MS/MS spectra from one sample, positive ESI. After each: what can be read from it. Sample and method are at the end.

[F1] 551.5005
high, over 50% | 551.5015 [C35H67O4+ precursor]
mid, 15 to 50% | 239.2366 [C16H31O+], 123.1166 [C9H15+], 109.1008 [C8H13+], 97.1007 [C7H13+], 95.0851 [C7H11+]
low, up to 15% | 495.2652, 439.2020, 221.2259 [C16H29+], 165.1636 [C12H21+], 151.1480 [C11H19+], 137.1323 [C10H17+], 125.1323 [C9H17+], 111.1165 [C8H15+]
Assignment: Composition C35H67O4+; not identified further. Likely class: Glycerolipids. (p = 1.00). tR 48.0 min.

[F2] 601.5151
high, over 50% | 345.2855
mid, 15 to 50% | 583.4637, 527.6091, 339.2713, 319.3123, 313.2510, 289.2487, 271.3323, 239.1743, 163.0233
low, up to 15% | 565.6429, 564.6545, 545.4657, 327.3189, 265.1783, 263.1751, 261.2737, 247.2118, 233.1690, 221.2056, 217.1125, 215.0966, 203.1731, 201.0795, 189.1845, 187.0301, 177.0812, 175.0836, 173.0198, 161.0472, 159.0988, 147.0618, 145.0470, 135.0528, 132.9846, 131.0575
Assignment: Composition C39H69O4+; not identified further. A better scan would help confirm this. Some main peaks are unassigned, so the spectrum may be mixed. tR 46.9 min.

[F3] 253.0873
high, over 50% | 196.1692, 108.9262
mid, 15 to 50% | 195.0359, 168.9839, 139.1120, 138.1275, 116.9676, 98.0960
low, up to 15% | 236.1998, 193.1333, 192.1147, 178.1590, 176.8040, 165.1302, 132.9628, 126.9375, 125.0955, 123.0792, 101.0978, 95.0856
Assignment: Not annotated. tR 46.4 min.

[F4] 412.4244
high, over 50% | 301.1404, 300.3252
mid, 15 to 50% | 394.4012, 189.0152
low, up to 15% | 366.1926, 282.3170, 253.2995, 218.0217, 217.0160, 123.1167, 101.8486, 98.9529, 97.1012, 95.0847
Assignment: By mass alone: 123.1167 C9H15+, 97.1012 C7H13+, 95.0847 C7H11+. tR 48.0 min.

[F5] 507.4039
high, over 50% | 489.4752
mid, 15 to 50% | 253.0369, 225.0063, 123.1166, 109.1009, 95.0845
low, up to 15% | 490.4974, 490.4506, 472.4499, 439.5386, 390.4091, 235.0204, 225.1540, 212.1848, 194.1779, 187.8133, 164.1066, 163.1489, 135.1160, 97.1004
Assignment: By mass alone: 164.1066 C10H14NO+, 135.1160 C10H15+, 123.1166 C9H15+, 109.1009 C8H13+, 97.1004 C7H13+. tR 46.2 min.

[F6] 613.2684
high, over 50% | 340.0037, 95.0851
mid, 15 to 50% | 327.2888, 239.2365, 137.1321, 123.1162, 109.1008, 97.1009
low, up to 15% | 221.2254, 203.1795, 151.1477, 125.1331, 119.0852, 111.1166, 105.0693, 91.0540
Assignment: Candidate ion formulas, none certain: C27H41N4O12+ (90% of fragment height). By mass alone: 151.1477 C11H19+, 137.1321 C10H17+, 123.1162 C9H15+, 111.1166 C8H15+, 109.1008 C8H13+, 105.0693 C8H9+, 97.1009 C7H13+, 95.0851 C7H11+. tR 47.8 min.

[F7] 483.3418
high, over 50% | 483.3427 [C29H48NaO4+ precursor]
mid, 15 to 50% | 343.1873 [C19H28NaO4+], 329.1718 [C18H26NaO4+]
low, up to 15% | 464.2304, 268.2719, 267.2677 [C18H35O+], 239.2367 [C16H31O+], 212.2368, 211.2054 [C14H27O+], 189.0157 [C8H6NaO4+], 171.0051, 137.1328 [C10H17+], 123.1165 [C9H15+], 109.1008 [C8H13+], 101.0596 [C5H9O2+], 95.0850 [C7H11+]
Assignment: Tentatively 2-O-(8-methylnonyl) 1-O-undecyl benzene-1,2-dicarboxylate, CCCCCCCCCCCOC(=O)c1ccccc1C(=O)OCCCCCCCC(C)C or a related isomer (C29H48O4, [M+Na]+). Likely class: Benzene and substituted derivatives. (p = 0.52). tR 47.6 min.
Ranked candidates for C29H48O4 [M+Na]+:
  1-O-decyl 2-O-undecyl benzene-1,2-dicarboxylate, CCCCCCCCCCCOC(=O)c1ccccc1C(=O)OCCCCCCCCCC: 0.27
  1-O-decyl 2-O-(9-methyldecyl) benzene-1,2-dicarboxylate, CCCCCCCCCCOC(=O)c1ccccc1C(=O)OCCCCCCCCC(C)C: 0.10
  CC(C)CCCCCCCCOC(=O)c1ccccc1C(=O)OCCCCCCCC(C)C: 0.07
  2-O-(8-methylnonyl) 1-O-undecyl benzene-1,2-dicarboxylate, CCCCCCCCCCCOC(=O)c1ccccc1C(=O)OCCCCCCCC(C)C: 0.05
  something else: 0.51

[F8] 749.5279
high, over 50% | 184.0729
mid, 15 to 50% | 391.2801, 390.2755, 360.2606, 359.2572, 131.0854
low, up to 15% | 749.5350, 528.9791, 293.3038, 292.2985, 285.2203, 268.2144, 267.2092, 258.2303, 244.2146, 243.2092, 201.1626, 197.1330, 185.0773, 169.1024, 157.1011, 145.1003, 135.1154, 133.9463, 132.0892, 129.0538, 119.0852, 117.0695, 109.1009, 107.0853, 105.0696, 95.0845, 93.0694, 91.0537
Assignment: By mass alone: 157.1011 C12H13+, 145.1003 C11H13+, 131.0854 C10H11+, 119.0852 C9H11+, 117.0695 C9H9+, 107.0853 C8H11+, 105.0696 C8H9+, 93.0694 C7H9+, 91.0537 C7H7+. tR 47.1 min.

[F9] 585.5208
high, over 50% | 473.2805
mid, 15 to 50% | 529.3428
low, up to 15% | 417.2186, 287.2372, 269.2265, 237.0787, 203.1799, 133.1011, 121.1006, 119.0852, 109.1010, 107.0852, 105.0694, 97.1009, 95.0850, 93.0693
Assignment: Best ion formula, uncertain: C39H69O3+. A better scan would help confirm this. Some main peaks are unassigned, so the spectrum may be mixed. tR 48.0 min.

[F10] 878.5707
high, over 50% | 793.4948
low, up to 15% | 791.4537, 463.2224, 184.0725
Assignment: Best ion formula, uncertain: C45H85NO13P+. Another ion of the same compound would help confirm this. tR 47.0 min.

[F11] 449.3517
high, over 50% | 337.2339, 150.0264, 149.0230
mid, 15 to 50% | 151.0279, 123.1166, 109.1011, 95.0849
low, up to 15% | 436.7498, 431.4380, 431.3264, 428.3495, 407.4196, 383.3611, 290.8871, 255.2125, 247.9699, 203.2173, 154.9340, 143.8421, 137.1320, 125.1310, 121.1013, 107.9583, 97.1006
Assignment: Best ion formula, uncertain: C28H47O4+. The selected precursor is its M+2 isotope peak. (p = 0.57). tR 47.8 min.

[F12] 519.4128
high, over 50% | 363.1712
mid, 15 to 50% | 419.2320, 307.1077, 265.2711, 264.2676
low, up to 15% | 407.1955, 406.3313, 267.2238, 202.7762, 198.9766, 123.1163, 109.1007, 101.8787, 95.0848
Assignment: Best ion formula, uncertain: C31H55N2O4+. A better scan would help confirm this. Some main peaks are unassigned, so the spectrum may be mixed. tR 47.4 min.

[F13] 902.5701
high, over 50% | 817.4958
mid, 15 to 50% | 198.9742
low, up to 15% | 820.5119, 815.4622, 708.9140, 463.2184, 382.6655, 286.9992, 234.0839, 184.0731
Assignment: Best ion formula, uncertain: C47H85NO13P+. A better scan would help confirm this. tR 47.4 min.

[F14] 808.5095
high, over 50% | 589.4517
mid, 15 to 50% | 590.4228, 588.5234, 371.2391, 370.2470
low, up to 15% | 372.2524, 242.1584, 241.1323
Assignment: Best ion formula, uncertain: C48H69N3NaO6+. The selected precursor is its M+2 isotope peak. (p = 0.61). tR 46.0 min.

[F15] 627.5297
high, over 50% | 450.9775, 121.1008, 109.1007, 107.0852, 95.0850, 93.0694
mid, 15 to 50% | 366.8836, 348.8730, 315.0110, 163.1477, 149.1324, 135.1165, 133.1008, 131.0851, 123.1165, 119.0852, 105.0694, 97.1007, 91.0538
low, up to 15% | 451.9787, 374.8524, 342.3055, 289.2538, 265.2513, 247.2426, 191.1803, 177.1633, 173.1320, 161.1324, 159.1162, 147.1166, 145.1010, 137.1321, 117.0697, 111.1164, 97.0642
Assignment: Candidate ion formulas, none certain: C41H71O4+ (82% of fragment height). By mass alone: 173.1320 C13H17+, 163.1477 C12H19+, 161.1324 C12H17+, 159.1162 C12H15+, 149.1324 C11H17+, 147.1166 C11H15+, 145.1010 C11H13+, 137.1321 C10H17+, 135.1165 C10H15+, 133.1008 C10H13+, 131.0851 C10H11+, 123.1165 C9H15+, 121.1008 C9H13+, 119.0852 C9H11+, 117.0697 C9H9+, 111.1164 C8H15+, 109.1007 C8H13+, 107.0852 C8H11+, 105.0694 C8H9+, 97.1007 C7H13+, 95.0850 C7H11+, 93.0694 C7H9+, 91.0538 C7H7+. tR 47.7 min.

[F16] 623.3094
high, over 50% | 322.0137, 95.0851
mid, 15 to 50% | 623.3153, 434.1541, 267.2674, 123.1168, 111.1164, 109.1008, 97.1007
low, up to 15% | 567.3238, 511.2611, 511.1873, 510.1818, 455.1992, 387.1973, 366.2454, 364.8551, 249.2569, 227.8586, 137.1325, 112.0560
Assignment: By mass alone: 137.1325 C10H17+, 123.1168 C9H15+, 111.1164 C8H15+, 109.1008 C8H13+, 97.1007 C7H13+, 95.0851 C7H11+. tR 46.0 min.

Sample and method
Species: Homo sapiens
Mass spectrometer: LTQ Orbitrap Velos
Time: 18 hours
Material: Calu-3 2B4 cells
Method: lipidomics, positive mode
Treatment: MERS-CoV delta16 mutant infection
Project: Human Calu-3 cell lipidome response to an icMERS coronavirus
